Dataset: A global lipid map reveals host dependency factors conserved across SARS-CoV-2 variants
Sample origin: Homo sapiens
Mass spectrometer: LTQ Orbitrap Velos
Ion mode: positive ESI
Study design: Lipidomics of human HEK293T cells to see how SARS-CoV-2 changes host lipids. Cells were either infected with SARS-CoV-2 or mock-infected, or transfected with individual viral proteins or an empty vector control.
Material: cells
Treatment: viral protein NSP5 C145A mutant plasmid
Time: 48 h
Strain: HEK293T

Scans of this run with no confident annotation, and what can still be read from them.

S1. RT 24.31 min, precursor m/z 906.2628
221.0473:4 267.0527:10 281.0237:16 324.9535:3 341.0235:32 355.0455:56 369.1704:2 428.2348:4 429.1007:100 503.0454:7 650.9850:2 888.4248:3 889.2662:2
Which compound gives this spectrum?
Likely siloxane background ion. A better scan would help confirm this. Estimated probability 0.93.

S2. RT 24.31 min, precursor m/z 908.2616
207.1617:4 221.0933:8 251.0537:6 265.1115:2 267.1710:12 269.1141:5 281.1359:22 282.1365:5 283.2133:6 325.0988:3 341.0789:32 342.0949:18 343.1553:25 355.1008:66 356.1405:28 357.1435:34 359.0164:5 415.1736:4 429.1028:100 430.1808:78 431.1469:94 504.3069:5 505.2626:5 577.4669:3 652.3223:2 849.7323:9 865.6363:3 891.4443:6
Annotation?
Likely siloxane background ion. A better scan would help confirm this. Estimated probability 0.93.

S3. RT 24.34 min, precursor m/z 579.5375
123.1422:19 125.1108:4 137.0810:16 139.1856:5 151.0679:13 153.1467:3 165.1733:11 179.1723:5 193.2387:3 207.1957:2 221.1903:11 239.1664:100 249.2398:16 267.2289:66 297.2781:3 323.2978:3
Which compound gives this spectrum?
Composition C37H71O4+; not identified further. A better scan would help confirm this.

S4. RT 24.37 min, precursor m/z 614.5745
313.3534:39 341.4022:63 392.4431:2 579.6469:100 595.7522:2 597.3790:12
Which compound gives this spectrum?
Best ion formula, uncertain: C37H76NO5+. A better scan would help confirm this. Some main peaks are unassigned, so the spectrum may be mixed.

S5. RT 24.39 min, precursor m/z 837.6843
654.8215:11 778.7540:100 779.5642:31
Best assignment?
Composition C47H95N2NaO6P+; not identified further. A better scan would help confirm this. Some main peaks are unassigned, so the spectrum may be mixed.

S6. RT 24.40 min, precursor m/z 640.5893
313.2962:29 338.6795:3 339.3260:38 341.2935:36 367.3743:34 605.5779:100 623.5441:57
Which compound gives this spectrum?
A weak lead: Cer 39:1;O4, C39H77NO5, [M+H]+. Estimated probability 0.63.
Annotated peaks: 339.3260 C22H43O2+

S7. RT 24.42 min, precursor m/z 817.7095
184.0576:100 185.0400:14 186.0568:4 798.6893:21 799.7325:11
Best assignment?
Best ion formula, uncertain: C47H96N2O6P+. What was isolated is the M+2 isotope of that ion.

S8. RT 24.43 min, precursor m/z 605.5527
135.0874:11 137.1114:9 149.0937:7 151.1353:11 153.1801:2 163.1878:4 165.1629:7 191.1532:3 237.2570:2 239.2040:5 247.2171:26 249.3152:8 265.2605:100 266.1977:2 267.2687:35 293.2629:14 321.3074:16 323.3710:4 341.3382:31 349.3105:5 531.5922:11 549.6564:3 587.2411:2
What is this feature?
Composition C39H73O4+; not identified further. A better scan would help confirm this. Some main peaks are unassigned, so the spectrum may be mixed.

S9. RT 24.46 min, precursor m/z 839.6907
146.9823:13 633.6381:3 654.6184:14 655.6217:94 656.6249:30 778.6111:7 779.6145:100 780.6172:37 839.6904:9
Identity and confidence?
Best ion formula, uncertain: C47H95N2NaO6P+. What was isolated is the M+2 isotope of that ion.

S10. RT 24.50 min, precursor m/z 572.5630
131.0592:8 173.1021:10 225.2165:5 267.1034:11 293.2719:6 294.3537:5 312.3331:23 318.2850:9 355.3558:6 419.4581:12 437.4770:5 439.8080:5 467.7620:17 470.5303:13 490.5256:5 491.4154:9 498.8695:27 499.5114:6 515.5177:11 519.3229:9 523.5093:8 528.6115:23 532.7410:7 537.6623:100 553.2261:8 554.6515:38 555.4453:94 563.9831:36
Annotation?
Best ion formula, uncertain: C35H74NO4+. A better scan would help confirm this.

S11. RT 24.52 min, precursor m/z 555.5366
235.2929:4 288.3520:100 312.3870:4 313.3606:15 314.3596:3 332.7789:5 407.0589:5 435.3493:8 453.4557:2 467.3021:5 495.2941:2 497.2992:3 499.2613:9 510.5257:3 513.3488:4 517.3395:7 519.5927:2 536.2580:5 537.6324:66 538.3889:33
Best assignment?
Best ion formula, uncertain: C35H71O4+. Another ion of the same compound would help confirm this. Some main peaks are unassigned, so the spectrum may be mixed.

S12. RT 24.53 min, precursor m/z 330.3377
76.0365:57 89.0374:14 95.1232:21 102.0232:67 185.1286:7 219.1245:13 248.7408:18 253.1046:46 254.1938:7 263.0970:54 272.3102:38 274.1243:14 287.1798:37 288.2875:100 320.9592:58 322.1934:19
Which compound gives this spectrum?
Best ion formula, uncertain: C20H44NO2+. Some main peaks are unassigned, so the spectrum may be mixed.

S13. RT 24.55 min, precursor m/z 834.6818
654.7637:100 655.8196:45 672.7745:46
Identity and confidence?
Composition C48H93NNaO8+; not identified further. Another ion of the same compound would help confirm this.

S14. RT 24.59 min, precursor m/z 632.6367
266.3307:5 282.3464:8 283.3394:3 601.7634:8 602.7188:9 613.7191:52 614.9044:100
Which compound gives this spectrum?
Likely inorganic or metal-containing ion. Estimated probability 0.65.

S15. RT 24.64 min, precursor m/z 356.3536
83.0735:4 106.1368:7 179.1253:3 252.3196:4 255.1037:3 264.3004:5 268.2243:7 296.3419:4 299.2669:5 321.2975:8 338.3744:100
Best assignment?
Best ion formula, uncertain: C22H46NO2+. Some main peaks are unassigned, so the spectrum may be mixed.

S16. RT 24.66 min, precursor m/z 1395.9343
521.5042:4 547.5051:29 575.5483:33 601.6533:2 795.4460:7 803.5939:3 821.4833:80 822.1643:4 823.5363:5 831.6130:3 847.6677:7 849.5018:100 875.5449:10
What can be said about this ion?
Best ion formula, uncertain: C75H138NaO17P2+. A better scan would help confirm this. Some main peaks are unassigned, so the spectrum may be mixed.

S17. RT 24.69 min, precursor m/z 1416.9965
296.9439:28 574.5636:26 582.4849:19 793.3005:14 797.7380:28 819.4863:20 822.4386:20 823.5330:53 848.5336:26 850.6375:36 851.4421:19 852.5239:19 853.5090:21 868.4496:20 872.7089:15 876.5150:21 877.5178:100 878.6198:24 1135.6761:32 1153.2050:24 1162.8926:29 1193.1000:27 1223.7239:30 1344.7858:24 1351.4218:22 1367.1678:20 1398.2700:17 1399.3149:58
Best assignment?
Best ion formula, uncertain: C77H144NO17P2+. A better scan would help confirm this. Some main peaks are unassigned, so the spectrum may be mixed.

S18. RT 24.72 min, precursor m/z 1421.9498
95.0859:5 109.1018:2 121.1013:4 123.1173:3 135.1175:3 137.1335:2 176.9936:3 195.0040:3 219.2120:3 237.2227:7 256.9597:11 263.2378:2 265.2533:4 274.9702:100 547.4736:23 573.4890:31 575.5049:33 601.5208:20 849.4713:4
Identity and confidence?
A weak lead: CL 68:5, C77H140O17P2, [M+Na]+. Another ion of the same compound would help confirm this. Estimated probability 0.69.
Annotated peaks: 95.0859 C7H11+; 237.2227 C16H29O+; 256.9597 C3H8NaO8P2+; 274.9702 C3H10NaO9P2+

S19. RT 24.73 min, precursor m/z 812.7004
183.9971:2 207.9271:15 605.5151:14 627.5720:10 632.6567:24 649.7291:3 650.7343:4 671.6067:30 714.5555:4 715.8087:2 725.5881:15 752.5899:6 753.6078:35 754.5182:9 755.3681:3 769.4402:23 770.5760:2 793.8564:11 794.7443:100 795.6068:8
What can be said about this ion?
Composition C48H94NO8+; not identified further. A better scan would help confirm this. Some main peaks are unassigned, so the spectrum may be mixed.
